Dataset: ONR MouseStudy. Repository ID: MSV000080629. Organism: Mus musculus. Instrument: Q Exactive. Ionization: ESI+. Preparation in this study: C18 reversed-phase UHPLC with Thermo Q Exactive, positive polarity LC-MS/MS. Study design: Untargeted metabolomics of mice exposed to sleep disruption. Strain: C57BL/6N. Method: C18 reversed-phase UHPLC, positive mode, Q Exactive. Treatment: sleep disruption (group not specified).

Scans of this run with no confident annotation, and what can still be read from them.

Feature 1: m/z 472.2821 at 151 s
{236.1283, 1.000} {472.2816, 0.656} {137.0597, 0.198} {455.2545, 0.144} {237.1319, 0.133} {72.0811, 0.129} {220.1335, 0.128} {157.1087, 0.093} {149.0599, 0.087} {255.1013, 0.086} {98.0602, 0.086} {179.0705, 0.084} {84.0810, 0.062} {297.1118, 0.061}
C26H38N3O5+; most likely C26H37N3O5 as [M+H]+. No structure assigned. This scan alone may not settle the call.
Peak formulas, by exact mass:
  72.0811 = C4H10N+
  84.0810 = C5H10N+
  98.0602 = C5H8NO+
  137.0597 = C8H9O2+
  149.0599 = C9H9O2+
  179.0705 = C10H11O3+
  220.1335 = C13H18NO2+
  236.1283 = C13H18NO3+
  255.1013 = C16H15O3+
  297.1118 = C18H17O4+
  455.2545 = C26H35N2O5+ (NH3 lost)
  472.2816 = C26H38N3O5+ precursor
Chance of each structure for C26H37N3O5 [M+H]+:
  COc1cc(CCC(=O)NCCCN(CCCCN)C(=O)CCc2ccc(O)cc2)ccc1O (in silico), p=0.09
  COc1cc(CCC(=O)N(CCCCN)CCCNC(=O)CCc2ccc(O)cc2)ccc1O (in silico), p=0.04
  not listed, p=0.87

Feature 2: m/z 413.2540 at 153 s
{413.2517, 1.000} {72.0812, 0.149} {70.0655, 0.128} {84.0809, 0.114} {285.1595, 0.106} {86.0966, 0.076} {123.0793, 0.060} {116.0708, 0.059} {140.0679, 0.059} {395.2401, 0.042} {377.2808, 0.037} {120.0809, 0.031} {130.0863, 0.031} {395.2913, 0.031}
Fragments with one fitting formula: 120.0809 C8H10N+, 116.0708 C5H10NO2+, 86.0966 C5H12N+, 84.0809 C5H10N+, 72.0812 C4H10N+, 70.0655 C4H8N+. Candidate ion formulas, none certain: C23H33N4O3+ (74% of fragment height). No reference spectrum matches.

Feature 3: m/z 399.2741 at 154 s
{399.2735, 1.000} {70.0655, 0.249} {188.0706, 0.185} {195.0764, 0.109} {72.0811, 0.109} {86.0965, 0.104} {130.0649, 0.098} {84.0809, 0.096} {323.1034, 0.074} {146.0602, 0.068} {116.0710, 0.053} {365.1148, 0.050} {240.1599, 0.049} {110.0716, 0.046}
Fragments with one fitting formula: 130.0649 C9H8N+, 116.0710 C5H10NO2+, 86.0965 C5H12N+, 84.0809 C5H10N+, 72.0811 C4H10N+, 70.0655 C4H8N+. No formula scored well. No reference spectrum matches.

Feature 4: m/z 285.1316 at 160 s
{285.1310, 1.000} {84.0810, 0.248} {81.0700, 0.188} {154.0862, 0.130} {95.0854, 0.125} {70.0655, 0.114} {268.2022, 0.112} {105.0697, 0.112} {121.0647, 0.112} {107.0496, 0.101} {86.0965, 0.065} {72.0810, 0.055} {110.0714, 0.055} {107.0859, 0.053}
Neutral losses: C6H12O6 to 105.0697. Fragments with one fitting formula: 107.0859 C8H11+, 107.0496 C7H7O+, 105.0697 C8H9+, 95.0854 C7H11+, 86.0965 C5H12N+, 84.0810 C5H10N+, 81.0700 C6H9+, 72.0810 C4H10N+, 70.0655 C4H8N+. No formula scored well. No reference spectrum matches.

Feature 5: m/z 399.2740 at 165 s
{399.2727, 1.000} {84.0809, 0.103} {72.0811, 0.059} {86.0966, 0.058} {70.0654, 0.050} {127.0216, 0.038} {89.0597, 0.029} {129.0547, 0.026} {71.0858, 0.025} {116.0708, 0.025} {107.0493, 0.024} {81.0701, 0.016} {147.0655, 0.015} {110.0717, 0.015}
Fragments with one fitting formula: 129.0547 C6H9O3+, 116.0708 C5H10NO2+, 107.0493 C7H7O+, 89.0597 C4H9O2+, 86.0966 C5H12N+, 84.0809 C5H10N+, 81.0701 C6H9+, 72.0811 C4H10N+, 71.0858 C5H11+, 70.0654 C4H8N+. No formula scored well. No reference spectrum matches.

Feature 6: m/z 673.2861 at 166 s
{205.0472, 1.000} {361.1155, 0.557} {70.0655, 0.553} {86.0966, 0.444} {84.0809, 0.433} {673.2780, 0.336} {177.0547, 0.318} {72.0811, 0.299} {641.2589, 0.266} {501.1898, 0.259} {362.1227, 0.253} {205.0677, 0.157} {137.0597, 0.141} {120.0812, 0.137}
C34H42N4NaO9+; most likely C34H42N4O9 as [M+Na]+. No structure assigned.
Peak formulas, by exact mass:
  70.0655 = C4H8N+
  72.0811 = C4H10N+
  84.0809 = C5H10N+
  86.0966 = C5H12N+
  120.0812 = C8H10N+
  137.0597 = C8H9O2+
  177.0547 = C10H9O3+
  205.0472 = C9H10NaO4+
  205.0677 = C6H14NaO6+
  641.2589 = C33H38N4NaO8+ (CH4O lost)
  673.2780 = C34H42N4NaO9+ precursor

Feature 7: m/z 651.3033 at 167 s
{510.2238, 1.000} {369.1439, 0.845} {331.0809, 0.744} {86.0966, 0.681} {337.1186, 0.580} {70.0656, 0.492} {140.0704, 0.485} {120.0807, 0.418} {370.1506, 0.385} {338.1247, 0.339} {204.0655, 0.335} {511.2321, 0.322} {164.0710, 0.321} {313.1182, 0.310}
C34H43N4O9+; most likely C34H42N4O9 as [M+H]+. No structure assigned. This scan alone may not settle the call.
Peak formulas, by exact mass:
  70.0656 = C4H8N+
  86.0966 = C5H12N+
  120.0807 = C8H10N+
  140.0704 = C7H10NO2+
  164.0710 = C9H10NO2+
  204.0655 = C11H10NO3+
  313.1182 = C17H17N2O4+
  337.1186 = C19H17N2O4+
  338.1247 = C16H20NO7+
  369.1439 = C20H21N2O5+
  370.1506 = C17H24NO8+
  510.2238 = C27H32N3O7+
  511.2321 = C29H35O8+

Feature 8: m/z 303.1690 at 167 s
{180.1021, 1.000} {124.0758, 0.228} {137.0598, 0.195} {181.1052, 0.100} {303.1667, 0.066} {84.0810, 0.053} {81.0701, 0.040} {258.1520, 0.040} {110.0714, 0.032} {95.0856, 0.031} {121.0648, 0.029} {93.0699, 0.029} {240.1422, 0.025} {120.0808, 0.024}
Best ion formula, uncertain: C17H23N2O3+.
Peak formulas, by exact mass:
  81.0701 = C6H9+
  84.0810 = C5H10N+
  124.0758 = C7H10NO+
  137.0598 = C8H9O2+
  180.1021 = C10H14NO2+

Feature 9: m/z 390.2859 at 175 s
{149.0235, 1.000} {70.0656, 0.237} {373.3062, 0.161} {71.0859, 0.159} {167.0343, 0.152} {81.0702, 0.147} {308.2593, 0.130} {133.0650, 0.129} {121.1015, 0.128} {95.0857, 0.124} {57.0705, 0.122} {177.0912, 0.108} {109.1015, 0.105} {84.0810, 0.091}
Best ion formula, uncertain: C20H40NO6+. This scan alone may not settle the call.
Peak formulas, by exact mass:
  57.0705 = C4H9+
  71.0859 = C5H11+
  81.0702 = C6H9+
  95.0857 = C7H11+
  109.1015 = C8H13+
  121.1015 = C9H13+
  133.0650 = C9H9O+
  149.0235 = C8H5O3+
  167.0343 = C8H7O4+
  177.0912 = C11H13O2+
  308.2593 = C19H34NO2+ (CH6O4 lost)

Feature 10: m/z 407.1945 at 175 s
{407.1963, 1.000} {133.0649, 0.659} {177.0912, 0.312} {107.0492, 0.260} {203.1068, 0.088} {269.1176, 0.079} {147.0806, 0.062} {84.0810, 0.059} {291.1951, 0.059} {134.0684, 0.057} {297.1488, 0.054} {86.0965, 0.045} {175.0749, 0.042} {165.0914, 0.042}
C22H28N2NaO4+; most likely C22H28N2O4 as [M+Na]+. No structure assigned. Another ion of the same compound would help confirm this.
Peak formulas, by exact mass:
  84.0810 = C5H10N+
  86.0965 = C5H12N+
  107.0492 = C7H7O+
  133.0649 = C9H9O+
  147.0806 = C10H11O+
  165.0914 = C10H13O2+
  175.0749 = C11H11O2+
  177.0912 = C11H13O2+
  203.1068 = C13H15O2+
  269.1176 = C17H17O3+
  291.1951 = C18H27O3+
  297.1488 = C19H21O3+
  407.1963 = C22H28N2NaO4+ precursor

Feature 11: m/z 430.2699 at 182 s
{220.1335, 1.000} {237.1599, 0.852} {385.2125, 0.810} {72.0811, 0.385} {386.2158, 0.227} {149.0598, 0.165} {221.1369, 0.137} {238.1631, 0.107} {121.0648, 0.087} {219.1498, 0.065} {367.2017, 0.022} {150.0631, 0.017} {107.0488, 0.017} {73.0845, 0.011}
Neutral losses: C2H7N to 385.2125. Candidate ion formulas, none certain: C24H36N3O4+ (85% of fragment height). The first would be C24H35N3O4 as [M+H]+. If C24H36N3O4+: fragment formulas: 385.2125 C22H29N2O4+, 237.1599 C13H21N2O2+, 220.1335 C13H18NO2+, 219.1498 C13H19N2O+, 149.0598 C9H9O2+, 121.0648 C8H9O+, 72.0811 C4H10N+. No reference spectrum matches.

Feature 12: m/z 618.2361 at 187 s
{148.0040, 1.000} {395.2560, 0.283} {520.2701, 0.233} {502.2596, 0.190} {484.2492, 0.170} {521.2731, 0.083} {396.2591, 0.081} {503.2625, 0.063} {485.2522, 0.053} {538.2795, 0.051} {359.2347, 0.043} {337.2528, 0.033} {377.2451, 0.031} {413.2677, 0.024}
Tentatively 3-Sulfocholyltaurine, CC(CCC(=O)NCCS(=O)(=O)O)C1CCC2C3C(O)CC4CC(OS(=O)(=O)O)CCC4(C)C3CC(O)C12C or a related isomer (C26H45NO10S2, [M+Na]+).
Peak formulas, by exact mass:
  520.2701 = C26H43NNaO6S+ (H2O4S lost)
  538.2795 = C26H45NNaO7S+ (SO3 lost)
Chance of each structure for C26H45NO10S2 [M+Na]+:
  3-Sulfocholyltaurine, CC(CCC(=O)NCCS(=O)(=O)O)C1CCC2C3C(O)CC4CC(OS(=O)(=O)O)CCC4(C)C3CC(O)C12C, p=0.14
  CC(CCC(=O)NCCS(=O)(=O)O)C1CCC2C3C(OS(=O)(=O)O)CC4CC(O)CCC4(C)C3CC(O)C12C, p=0.09
  CC(CCC(=O)NCCS(=O)(=O)O)C1CCC2C3C(OS(=O)(=O)O)C(O)C4CC(O)CCC4(C)C3CCC12C, p=0.07
  not listed, p=0.70

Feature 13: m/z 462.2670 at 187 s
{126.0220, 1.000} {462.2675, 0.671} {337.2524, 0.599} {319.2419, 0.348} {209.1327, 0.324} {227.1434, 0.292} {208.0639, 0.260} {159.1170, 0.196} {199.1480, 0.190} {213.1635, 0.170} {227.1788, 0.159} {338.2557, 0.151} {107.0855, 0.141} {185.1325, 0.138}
Best ion formula, uncertain: C26H40NO4S+.
Peak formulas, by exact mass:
  107.0855 = C8H11+
  126.0220 = C2H8NO3S+
  159.1170 = C12H15+
  185.1325 = C14H17+
  199.1480 = C15H19+
  208.0639 = C7H14NO4S+
  209.1327 = C16H17+
  213.1635 = C16H21+
  227.1434 = C16H19O+
  227.1788 = C17H23+
  319.2419 = C24H31+
  337.2524 = C24H33O+
  462.2675 = C26H40NO4S+ precursor

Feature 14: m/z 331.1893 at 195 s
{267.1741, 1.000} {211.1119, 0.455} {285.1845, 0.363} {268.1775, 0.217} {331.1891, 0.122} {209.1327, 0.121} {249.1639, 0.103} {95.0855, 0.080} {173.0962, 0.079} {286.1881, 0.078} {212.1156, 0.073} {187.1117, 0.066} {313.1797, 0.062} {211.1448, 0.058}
Tentatively 15-Hydroxy-7-oxodehydroabietic acid, CC(C)(O)c1ccc2c(c1)C(=O)CC1C(C)(C(=O)O)CCCC21C or a related isomer (C20H26O4, [M+H]+).
Peak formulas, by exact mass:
  95.0855 = C7H11+
  173.0962 = C12H13O+
  187.1117 = C13H15O+
  209.1327 = C16H17+
  211.1119 = C15H15O+
  249.1639 = C19H21+ (CH6O4 lost)
  267.1741 = C19H23O+ (CH2O2 + H2O lost)
  285.1845 = C19H25O2+ (CH2O2 lost)
  313.1797 = C20H25O3+ (H2O lost)
  331.1891 = C20H27O4+ precursor
Chance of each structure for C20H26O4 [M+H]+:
  15-Hydroxy-7-oxodehydroabietic acid, CC(C)(O)c1ccc2c(c1)C(=O)CC1C(C)(C(=O)O)CCCC21C, p=0.25
  C=C(CO)c1ccc2c(c1)C(O)CC1C(C)(C(=O)O)CCCC21C, p=0.12
  not listed, p=0.63

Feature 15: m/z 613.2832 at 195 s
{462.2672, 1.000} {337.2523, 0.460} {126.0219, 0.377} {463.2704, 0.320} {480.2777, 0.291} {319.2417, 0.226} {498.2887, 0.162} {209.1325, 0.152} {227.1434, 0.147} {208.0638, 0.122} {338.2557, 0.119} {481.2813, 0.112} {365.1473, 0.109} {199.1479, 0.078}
Tentatively 3-Sulfocholyltaurine, CC(CCC(=O)NCCS(=O)(=O)O)C1CCC2C3C(O)CC4CC(OS(=O)(=O)O)CCC4(C)C3CC(O)C12C or a related isomer (C26H45NO10S2, [M+NH4]+). Class: Steroids and steroid derivatives.
Peak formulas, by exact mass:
  126.0219 = C2H8NO3S+
  199.1479 = C15H19+
  208.0638 = C7H14NO4S+
  227.1434 = C16H19O+
Chance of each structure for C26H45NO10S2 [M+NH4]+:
  3-Sulfocholyltaurine, CC(CCC(=O)NCCS(=O)(=O)O)C1CCC2C3C(O)CC4CC(OS(=O)(=O)O)CCC4(C)C3CC(O)C12C, p=0.28
  CC(CCC(=O)NCCS(=O)(=O)O)C1CCC2C3C(OS(=O)(=O)O)CC4CC(O)CCC4(C)C3CC(O)C12C, p=0.14
  CC(CCC(=O)NCCS(=O)(=O)O)C1CCC2C3C(O)CC4CC(O)CCC4(C)C3CC(OS(=O)(=O)O)C12C (in silico), p=0.03
  not listed, p=0.55

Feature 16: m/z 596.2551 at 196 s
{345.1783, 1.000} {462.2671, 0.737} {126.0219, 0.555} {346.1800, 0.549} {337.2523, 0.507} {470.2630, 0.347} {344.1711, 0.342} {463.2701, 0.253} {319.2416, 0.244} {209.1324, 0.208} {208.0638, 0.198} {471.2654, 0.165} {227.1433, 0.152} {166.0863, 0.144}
Tentatively 3-Sulfocholyltaurine, CC(CCC(=O)NCCS(=O)(=O)O)C1CCC2C3C(O)CC4CC(OS(=O)(=O)O)CCC4(C)C3CC(O)C12C or a related isomer (C26H45NO10S2, [M+H]+).
Peak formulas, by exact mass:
  126.0219 = C2H8NO3S+
  166.0863 = C9H12NO2+
  208.0638 = C7H14NO4S+
  209.1324 = C16H17+
  227.1433 = C16H19O+
  319.2416 = C24H31+
  337.2523 = C24H33O+
Chance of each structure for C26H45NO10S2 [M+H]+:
  3-Sulfocholyltaurine, CC(CCC(=O)NCCS(=O)(=O)O)C1CCC2C3C(O)CC4CC(OS(=O)(=O)O)CCC4(C)C3CC(O)C12C, p=0.14
  CC(CCC(=O)NCCS(=O)(=O)O)C1CCC2C3C(OS(=O)(=O)O)CC4CC(O)CCC4(C)C3CC(O)C12C, p=0.06
  CC(CCC(=O)NCCS(=O)(=O)O)C1CCC2C3C(OS(=O)(=O)O)C(O)C4CC(O)CCC4(C)C3CCC12C, p=0.03
  not listed, p=0.77

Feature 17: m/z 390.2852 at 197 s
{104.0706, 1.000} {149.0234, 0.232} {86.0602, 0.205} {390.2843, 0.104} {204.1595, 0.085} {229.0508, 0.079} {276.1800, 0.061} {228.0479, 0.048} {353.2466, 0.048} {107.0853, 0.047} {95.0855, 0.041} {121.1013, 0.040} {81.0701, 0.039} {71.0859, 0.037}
Candidate ion formulas, none certain: C20H40NO6+ (84% of fragment height). If C20H40NO6+: main product ions: 276.1800 C13H26NO5+, 204.1595 C10H22NO3+, 149.0234 C8H5O3+, 107.0853 C8H11+, 95.0855 C7H11+. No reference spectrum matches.

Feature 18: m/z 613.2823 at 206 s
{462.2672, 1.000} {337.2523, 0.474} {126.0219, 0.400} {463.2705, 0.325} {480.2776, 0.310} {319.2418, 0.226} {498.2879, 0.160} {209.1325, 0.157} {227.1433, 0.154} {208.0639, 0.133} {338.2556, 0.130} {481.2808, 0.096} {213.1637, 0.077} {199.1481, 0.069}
Tentatively 3-Sulfocholyltaurine, CC(CCC(=O)NCCS(=O)(=O)O)C1CCC2C3C(O)CC4CC(OS(=O)(=O)O)CCC4(C)C3CC(O)C12C or a related isomer (C26H45NO10S2, [M+NH4]+). Class: Steroids and steroid derivatives.
Peak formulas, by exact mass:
  126.0219 = C2H8NO3S+
  199.1481 = C15H19+
  208.0639 = C7H14NO4S+
  213.1637 = C16H21+
  227.1433 = C16H19O+
Chance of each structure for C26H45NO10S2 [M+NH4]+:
  3-Sulfocholyltaurine, CC(CCC(=O)NCCS(=O)(=O)O)C1CCC2C3C(O)CC4CC(OS(=O)(=O)O)CCC4(C)C3CC(O)C12C, p=0.28
  CC(CCC(=O)NCCS(=O)(=O)O)C1CCC2C3C(OS(=O)(=O)O)CC4CC(O)CCC4(C)C3CC(O)C12C, p=0.14
  CC(CCC(=O)NCCS(=O)(=O)O)C1CCC2C3C(O)CC4CC(O)CCC4(C)C3CC(OS(=O)(=O)O)C12C (in silico), p=0.03
  not listed, p=0.55

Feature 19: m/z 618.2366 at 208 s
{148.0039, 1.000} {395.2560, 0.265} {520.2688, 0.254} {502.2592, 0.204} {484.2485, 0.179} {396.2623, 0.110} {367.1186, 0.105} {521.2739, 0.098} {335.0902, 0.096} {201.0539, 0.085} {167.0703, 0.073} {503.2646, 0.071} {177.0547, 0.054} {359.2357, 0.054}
Tentatively 3-Sulfocholyltaurine, CC(CCC(=O)NCCS(=O)(=O)O)C1CCC2C3C(O)CC4CC(OS(=O)(=O)O)CCC4(C)C3CC(O)C12C or a related isomer (C26H45NO10S2, [M+Na]+).
Peak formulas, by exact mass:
  167.0703 = C9H11O3+
  177.0547 = C10H9O3+
  201.0539 = C12H9O3+
  367.1186 = C16H24NaO6S+
  520.2688 = C26H43NNaO6S+ (H2O4S lost)
Chance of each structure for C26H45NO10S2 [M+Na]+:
  3-Sulfocholyltaurine, CC(CCC(=O)NCCS(=O)(=O)O)C1CCC2C3C(O)CC4CC(OS(=O)(=O)O)CCC4(C)C3CC(O)C12C, p=0.14
  CC(CCC(=O)NCCS(=O)(=O)O)C1CCC2C3C(OS(=O)(=O)O)CC4CC(O)CCC4(C)C3CC(O)C12C, p=0.09
  CC(CCC(=O)NCCS(=O)(=O)O)C1CCC2C3C(OS(=O)(=O)O)C(O)C4CC(O)CCC4(C)C3CCC12C, p=0.07
  not listed, p=0.70

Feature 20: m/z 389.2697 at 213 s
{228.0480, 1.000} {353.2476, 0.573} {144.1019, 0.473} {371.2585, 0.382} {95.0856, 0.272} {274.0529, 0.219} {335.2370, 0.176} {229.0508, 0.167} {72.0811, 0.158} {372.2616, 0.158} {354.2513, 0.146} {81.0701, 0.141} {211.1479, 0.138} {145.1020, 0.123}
Best ion formula, uncertain: C24H37O4+.
Peak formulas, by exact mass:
  81.0701 = C6H9+
  95.0856 = C7H11+
  145.1020 = C11H13+
  211.1479 = C16H19+
  335.2370 = C24H31O+ (3 H2O lost)
  353.2476 = C24H33O2+ (2 H2O lost)
  371.2585 = C24H35O3+ (H2O lost)
Chance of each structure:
  3,12-Diketocholanic acid, CC(CCC(=O)O)C1CCC2C3CCC4CC(=O)CCC4(C)C3CC(=O)C12C as [M+H]+, p=0.10
  CC(CCC(=O)O)C1CCC2C3C(O)C(O)C4CC(O)CCC4(C)C3CC(O)C12C as [M+H-2H2O]+, p=0.05
  7alpha-hydroxy-3-oxochol-4-en-24-oate, CC(CCC(=O)O)C1CCC2C3C(O)CC4=CC(=O)CCC4(C)C3CCC12C as [M+H]+, p=0.03
  not listed, p=0.82

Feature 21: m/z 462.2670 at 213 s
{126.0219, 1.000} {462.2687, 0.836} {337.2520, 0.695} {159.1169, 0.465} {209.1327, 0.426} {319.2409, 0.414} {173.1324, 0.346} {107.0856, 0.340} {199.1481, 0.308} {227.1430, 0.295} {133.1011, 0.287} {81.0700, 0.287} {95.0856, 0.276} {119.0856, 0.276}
Best ion formula, uncertain: C26H40NO4S+.
Peak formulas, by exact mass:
  81.0700 = C6H9+
  95.0856 = C7H11+
  107.0856 = C8H11+
  119.0856 = C9H11+
  126.0219 = C2H8NO3S+
  133.1011 = C10H13+
  159.1169 = C12H15+
  173.1324 = C13H17+
  199.1481 = C15H19+
  209.1327 = C16H17+
  227.1430 = C16H19O+
  319.2409 = C24H31+
  337.2520 = C24H33O+
  462.2687 = C26H40NO4S+ precursor

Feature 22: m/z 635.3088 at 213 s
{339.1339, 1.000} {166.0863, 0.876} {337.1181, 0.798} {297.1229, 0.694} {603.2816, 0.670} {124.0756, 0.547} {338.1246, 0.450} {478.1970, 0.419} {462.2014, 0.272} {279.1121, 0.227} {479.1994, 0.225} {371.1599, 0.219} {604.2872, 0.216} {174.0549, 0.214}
C34H43N4O8+; most likely C34H42N4O8 as [M+H]+. No structure assigned. Class: Tetrapyrroles and derivatives.
Peak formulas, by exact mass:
  124.0756 = C7H10NO+
  166.0863 = C9H12NO2+
  174.0549 = C10H8NO2+
  279.1121 = C17H15N2O2+
  297.1229 = C17H17N2O3+
  337.1181 = C19H17N2O4+
  338.1246 = C16H20NO7+
  339.1339 = C19H19N2O4+
  371.1599 = C20H23N2O5+
  462.2014 = C26H28N3O5+
  478.1970 = C26H28N3O6+
  603.2816 = C33H39N4O7+ (CH4O lost)
Chance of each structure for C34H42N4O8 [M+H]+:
  CCC1=C(C)C(Cc2[nH]c(C3c4[nH]c(CC5NC(=O)C(C)=C5CCO)c(C)c4C(=O)C3C(=O)OC)c(CCC(=O)O)c2C)NC1=O (in silico), p=0.12
  not listed, p=0.88

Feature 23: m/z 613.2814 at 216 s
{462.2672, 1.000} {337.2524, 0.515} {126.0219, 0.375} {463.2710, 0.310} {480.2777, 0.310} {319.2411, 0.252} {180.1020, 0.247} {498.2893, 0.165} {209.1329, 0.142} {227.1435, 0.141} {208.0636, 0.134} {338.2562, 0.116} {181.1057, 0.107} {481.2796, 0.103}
Tentatively 3-Sulfocholyltaurine, CC(CCC(=O)NCCS(=O)(=O)O)C1CCC2C3C(O)CC4CC(OS(=O)(=O)O)CCC4(C)C3CC(O)C12C or a related isomer (C26H45NO10S2, [M+NH4]+).
Peak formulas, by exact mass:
  126.0219 = C2H8NO3S+
  180.1020 = C10H14NO2+
  208.0636 = C7H14NO4S+
  227.1435 = C16H19O+
  498.2893 = C23H48NO6S2+
Chance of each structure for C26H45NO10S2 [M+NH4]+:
  3-Sulfocholyltaurine, CC(CCC(=O)NCCS(=O)(=O)O)C1CCC2C3C(O)CC4CC(OS(=O)(=O)O)CCC4(C)C3CC(O)C12C, p=0.28
  CC(CCC(=O)NCCS(=O)(=O)O)C1CCC2C3C(OS(=O)(=O)O)CC4CC(O)CCC4(C)C3CC(O)C12C, p=0.14
  CC(CCC(=O)NCCS(=O)(=O)O)C1CCC2C3C(O)CC4CC(O)CCC4(C)C3CC(OS(=O)(=O)O)C12C (in silico), p=0.03
  not listed, p=0.55

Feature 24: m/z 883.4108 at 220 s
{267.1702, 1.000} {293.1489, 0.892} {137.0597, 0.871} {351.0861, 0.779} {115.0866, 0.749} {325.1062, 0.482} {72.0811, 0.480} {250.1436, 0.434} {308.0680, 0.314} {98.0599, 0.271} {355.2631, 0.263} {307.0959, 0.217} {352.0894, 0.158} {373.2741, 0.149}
Best ion formula, uncertain: C48H59N4O12+.
Peak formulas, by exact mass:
  72.0811 = C4H10N+
  98.0599 = C5H8NO+
  115.0866 = C5H11N2O+
  137.0597 = C8H9O2+
  250.1436 = C14H20NO3+
  267.1702 = C14H23N2O3+
  293.1489 = C15H21N2O4+
  307.0959 = C19H15O4+
  325.1062 = C19H17O5+
  355.2631 = C24H35O2+
  373.2741 = C24H37O3+

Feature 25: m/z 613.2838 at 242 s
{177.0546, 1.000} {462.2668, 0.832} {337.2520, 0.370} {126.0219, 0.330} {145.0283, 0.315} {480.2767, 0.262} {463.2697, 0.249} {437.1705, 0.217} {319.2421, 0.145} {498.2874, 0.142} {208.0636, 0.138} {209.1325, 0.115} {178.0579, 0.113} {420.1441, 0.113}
C26H49N2O10S2+; most likely C26H45NO10S2 as [M+NH4]+. No structure assigned.
Peak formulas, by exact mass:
  126.0219 = C2H8NO3S+
  145.0283 = C9H5O2+
  177.0546 = C10H9O3+
  208.0636 = C7H14NO4S+
  420.1441 = C18H28O9S+•
  437.1705 = C18H31NO9S+•
Chance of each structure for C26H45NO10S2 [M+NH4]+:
  3-Sulfocholyltaurine, CC(CCC(=O)NCCS(=O)(=O)O)C1CCC2C3C(O)CC4CC(OS(=O)(=O)O)CCC4(C)C3CC(O)C12C, p=0.11
  not listed, p=0.89

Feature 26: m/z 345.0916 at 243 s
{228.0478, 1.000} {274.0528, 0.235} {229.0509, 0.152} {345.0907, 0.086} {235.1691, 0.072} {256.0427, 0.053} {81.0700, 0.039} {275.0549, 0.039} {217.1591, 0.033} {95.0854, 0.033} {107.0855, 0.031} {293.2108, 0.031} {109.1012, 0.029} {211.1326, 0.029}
Candidate ion formulas, none certain: C17H17N2O4S+ (80% of fragment height). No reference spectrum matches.

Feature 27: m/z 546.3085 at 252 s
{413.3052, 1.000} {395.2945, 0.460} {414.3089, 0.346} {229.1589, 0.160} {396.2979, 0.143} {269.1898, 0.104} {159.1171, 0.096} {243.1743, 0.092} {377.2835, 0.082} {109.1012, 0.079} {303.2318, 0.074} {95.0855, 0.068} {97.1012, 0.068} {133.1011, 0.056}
Best ion formula, uncertain: C27H48NO8S+.

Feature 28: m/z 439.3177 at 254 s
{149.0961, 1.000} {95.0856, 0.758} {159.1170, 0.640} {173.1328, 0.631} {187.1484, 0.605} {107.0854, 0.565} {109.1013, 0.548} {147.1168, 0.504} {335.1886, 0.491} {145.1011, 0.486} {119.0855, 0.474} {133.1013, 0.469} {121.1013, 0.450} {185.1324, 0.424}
Best ion formula, uncertain: C29H43O3+.
Peak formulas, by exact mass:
  95.0856 = C7H11+
  107.0854 = C8H11+
  109.1013 = C8H13+
  119.0855 = C9H11+
  121.1013 = C9H13+
  133.1013 = C10H13+
  145.1011 = C11H13+
  147.1168 = C11H15+
  149.0961 = C10H13O+
  159.1170 = C12H15+
  173.1328 = C13H17+
  185.1324 = C14H17+
  187.1484 = C14H19+

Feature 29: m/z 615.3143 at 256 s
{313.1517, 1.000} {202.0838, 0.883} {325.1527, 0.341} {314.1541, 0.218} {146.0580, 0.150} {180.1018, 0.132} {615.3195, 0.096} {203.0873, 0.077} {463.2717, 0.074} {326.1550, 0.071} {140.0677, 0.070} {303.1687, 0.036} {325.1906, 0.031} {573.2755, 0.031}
[M+Na]+ of C33H44N4O6, probably Urobilinogen, CCC1=C(C)C(Cc2[nH]c(Cc3[nH]c(CC4NC(=O)C(C)=C4CC)c(C)c3CCC(=O)O)c(CCC(=O)O)c2C)NC1=O. Class: Tetrapyrroles and derivatives.
Peak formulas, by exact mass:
  140.0677 = C5H11NNaO2+
  146.0580 = C7H9NNaO+
  180.1018 = C10H14NO2+
  202.0838 = C10H13NNaO2+
  325.1527 = C17H22N2NaO3+
  615.3195 = C33H44N4NaO6+ precursor
Chance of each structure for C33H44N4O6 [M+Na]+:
  Urobilinogen, CCC1=C(C)C(Cc2[nH]c(Cc3[nH]c(CC4NC(=O)C(C)=C4CC)c(C)c3CCC(=O)O)c(CCC(=O)O)c2C)NC1=O, p=0.71
  CCC1=C(C)C(Cc2[nH]c(Cc3[nH]c(CC4NC(=O)C(CC)=C4C)c(C)c3CCC(=O)O)c(CCC(=O)O)c2C)NC1=O, p=0.08
  not listed, p=0.21
